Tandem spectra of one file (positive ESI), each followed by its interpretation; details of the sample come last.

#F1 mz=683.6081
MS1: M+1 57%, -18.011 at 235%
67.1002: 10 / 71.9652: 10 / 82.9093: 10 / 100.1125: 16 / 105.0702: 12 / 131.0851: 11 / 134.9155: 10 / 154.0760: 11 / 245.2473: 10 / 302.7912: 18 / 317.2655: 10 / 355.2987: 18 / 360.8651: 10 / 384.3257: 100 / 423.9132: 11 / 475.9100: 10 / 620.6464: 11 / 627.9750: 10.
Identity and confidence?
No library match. No confident formula. Eluted at 742 s. CE 30.

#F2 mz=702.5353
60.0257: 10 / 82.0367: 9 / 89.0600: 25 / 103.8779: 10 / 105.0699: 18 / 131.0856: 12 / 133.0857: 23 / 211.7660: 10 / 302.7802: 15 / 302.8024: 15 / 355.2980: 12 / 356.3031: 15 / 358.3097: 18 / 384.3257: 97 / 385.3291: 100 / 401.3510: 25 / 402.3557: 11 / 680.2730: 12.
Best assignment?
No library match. No confident formula. The spectrum may be mixed. Eluted at 742 s. CE 30.

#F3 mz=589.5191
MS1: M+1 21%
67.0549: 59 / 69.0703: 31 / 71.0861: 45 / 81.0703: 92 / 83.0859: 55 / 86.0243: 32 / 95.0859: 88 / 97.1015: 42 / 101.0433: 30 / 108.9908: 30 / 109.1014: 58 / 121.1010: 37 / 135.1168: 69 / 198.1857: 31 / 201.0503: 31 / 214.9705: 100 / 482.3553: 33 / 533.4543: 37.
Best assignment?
Ion formula C38H69O4+; adduct and structure open. A better scan would help confirm this. Eluted at 742 s. CE 30.
Fragment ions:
  67.0549 C5H7+
  69.0703 C5H9+
  71.0861 C5H11+
  81.0703 C6H9+
  83.0859 C6H11+
  95.0859 C7H11+
  97.1015 C7H13+
  109.1014 C8H13+
  121.1010 C9H13+
  135.1168 C10H15+

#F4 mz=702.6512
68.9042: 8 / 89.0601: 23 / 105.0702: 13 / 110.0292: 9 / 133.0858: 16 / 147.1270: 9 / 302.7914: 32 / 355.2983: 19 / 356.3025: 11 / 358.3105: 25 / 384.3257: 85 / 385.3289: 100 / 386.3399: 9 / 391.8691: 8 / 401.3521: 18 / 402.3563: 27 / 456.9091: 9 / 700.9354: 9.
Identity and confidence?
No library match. No confident formula. The spectrum may be mixed. Eluted at 743 s. CE 30.

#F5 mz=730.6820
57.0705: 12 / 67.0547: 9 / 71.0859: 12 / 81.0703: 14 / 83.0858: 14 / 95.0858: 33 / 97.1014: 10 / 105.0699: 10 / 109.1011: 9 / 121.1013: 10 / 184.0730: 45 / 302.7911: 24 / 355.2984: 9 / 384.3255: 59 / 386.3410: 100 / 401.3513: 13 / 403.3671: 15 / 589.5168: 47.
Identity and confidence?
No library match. No confident formula. The spectrum may be mixed. Eluted at 743 s. CE 30.

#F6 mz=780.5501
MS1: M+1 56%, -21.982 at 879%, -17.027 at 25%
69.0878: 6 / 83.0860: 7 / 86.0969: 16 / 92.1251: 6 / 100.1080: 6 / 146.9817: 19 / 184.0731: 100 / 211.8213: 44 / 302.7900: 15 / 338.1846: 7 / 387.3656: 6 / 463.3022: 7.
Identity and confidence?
Tentative composition C44H79NO8P+. A better scan would help confirm this. Eluted at 744 s. CE 30.
Fragment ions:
  83.0860 C6H11+
  86.0969 C5H12N+
  184.0731 C5H15NO4P+

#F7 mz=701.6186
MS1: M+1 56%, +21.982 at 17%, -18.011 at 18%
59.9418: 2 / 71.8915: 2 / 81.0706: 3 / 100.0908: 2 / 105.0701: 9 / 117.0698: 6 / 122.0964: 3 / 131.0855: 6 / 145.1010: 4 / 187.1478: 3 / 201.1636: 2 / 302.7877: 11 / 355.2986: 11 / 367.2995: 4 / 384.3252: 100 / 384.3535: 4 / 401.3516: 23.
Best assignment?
Tentative composition C44H81N2O4+. Eluted at 744 s. CE 30.
Fragment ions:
  105.0701 C8H9+
  117.0698 C9H9+
  131.0855 C10H11+
  145.1010 C11H13+
Possible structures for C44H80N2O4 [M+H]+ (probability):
  CCCCCCC(O)CCCCCCCCCCC(=O)NCc1cccc(CNC(=O)CCCCCCCCCCC(O)CCCCCC)c1 (0.50)
  other (0.50)

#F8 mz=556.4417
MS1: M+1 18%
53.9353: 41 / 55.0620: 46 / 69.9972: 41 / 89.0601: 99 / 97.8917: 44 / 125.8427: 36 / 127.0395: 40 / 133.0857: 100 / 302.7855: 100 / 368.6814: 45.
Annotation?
Tentative composition C28H62NO9+. Some main peaks are unassigned, so the spectrum may be mixed. Eluted at 745 s. CE 30.

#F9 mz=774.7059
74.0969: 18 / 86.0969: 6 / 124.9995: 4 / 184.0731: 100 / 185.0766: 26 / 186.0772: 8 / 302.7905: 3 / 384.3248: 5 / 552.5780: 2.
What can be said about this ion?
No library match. No confident formula. The spectrum may be mixed. Eluted at 745 s. CE 30.

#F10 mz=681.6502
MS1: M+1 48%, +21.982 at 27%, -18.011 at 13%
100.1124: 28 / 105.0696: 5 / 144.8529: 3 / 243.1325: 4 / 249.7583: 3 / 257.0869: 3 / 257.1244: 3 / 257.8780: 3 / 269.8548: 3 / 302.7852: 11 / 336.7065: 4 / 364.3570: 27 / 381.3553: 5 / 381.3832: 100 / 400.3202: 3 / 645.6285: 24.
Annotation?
Ion formula C42H85N2O4+; adduct and structure open. Eluted at 746 s. CE 30.

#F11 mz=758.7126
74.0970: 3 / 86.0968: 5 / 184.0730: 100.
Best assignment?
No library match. Tentative formulas, best first: C46H97NO4P+ (score 0.09, explains 100%). The spectrum may be mixed. Eluted at 746 s. CE 30.

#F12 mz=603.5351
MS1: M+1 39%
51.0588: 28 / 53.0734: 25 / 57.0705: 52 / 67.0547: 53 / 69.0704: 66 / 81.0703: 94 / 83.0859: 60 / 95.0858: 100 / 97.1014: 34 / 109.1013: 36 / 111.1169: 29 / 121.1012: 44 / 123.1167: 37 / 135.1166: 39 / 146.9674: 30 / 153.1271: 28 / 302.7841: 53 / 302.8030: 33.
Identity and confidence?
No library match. Tentative formulas, best first: C39H71O4+ (score 0.57, explains 61%). The first would be C39H70O4 as [M+H]+. If C39H71O4+: assigned ions: 153.1271 C10H17O+, 135.1166 C10H15+, 123.1167 C9H15+, 121.1012 C9H13+, 111.1169 C8H15+, 109.1013 C8H13+, 97.1014 C7H13+, 95.0858 C7H11+, 83.0859 C6H11+, 81.0703 C6H9+, 69.0704 C5H9+, 67.0547 C5H7+, 57.0705 C4H9+. Eluted at 746 s. CE 30.

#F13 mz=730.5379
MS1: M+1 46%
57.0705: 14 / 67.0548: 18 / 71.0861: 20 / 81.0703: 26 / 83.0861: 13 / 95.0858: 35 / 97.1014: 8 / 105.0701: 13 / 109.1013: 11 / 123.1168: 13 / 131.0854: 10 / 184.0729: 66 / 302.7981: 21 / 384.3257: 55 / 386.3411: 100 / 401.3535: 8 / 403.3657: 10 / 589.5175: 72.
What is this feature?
Ion formula C40H77NO8P+; adduct and structure open. Likely class: Glycerophospholipids. Eluted at 746 s. CE 30.
Fragment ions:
  57.0705 C4H9+
  67.0548 C5H7+
  71.0861 C5H11+
  81.0703 C6H9+
  83.0861 C6H11+
  95.0858 C7H11+
  97.1014 C7H13+
  105.0701 C8H9+
  109.1013 C8H13+
  123.1168 C9H15+
  131.0854 C10H11+
  184.0729 C5H15NO4P+

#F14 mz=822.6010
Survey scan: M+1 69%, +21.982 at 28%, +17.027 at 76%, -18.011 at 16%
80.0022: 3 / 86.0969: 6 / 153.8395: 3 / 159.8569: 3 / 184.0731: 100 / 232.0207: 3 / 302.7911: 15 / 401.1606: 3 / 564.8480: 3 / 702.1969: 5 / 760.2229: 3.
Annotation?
Tentative composition C47H85NO8P+. Eluted at 747 s. CE 30.
Fragment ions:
  86.0969 C5H12N+
  184.0731 C5H15NO4P+

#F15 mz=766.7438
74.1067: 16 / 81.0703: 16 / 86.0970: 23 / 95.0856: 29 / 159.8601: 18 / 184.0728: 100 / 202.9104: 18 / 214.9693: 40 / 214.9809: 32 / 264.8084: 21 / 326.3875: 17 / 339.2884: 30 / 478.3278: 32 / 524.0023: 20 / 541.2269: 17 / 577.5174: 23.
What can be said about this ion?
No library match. No confident formula. Eluted at 749 s. CE 30.

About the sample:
Instrument: Thermo Q Exactive HF-X Orbitrap
Study design: Hep3B liver cells expressing wild type or I148M mutant PNPLA3 were grown with or without oleic acid to study effects on the cellular lipidome. The design crosses genotype with oleic acid supplementation, with three biological replicates and technical injections each.
Sample: run type: pooled QC; method: data-dependent MS2, positive mode; chromatography: Reversed phase; Thermo Accucore C30 (150 x 2.1mm,2.6um); material: Hep3B Cells
Dataset: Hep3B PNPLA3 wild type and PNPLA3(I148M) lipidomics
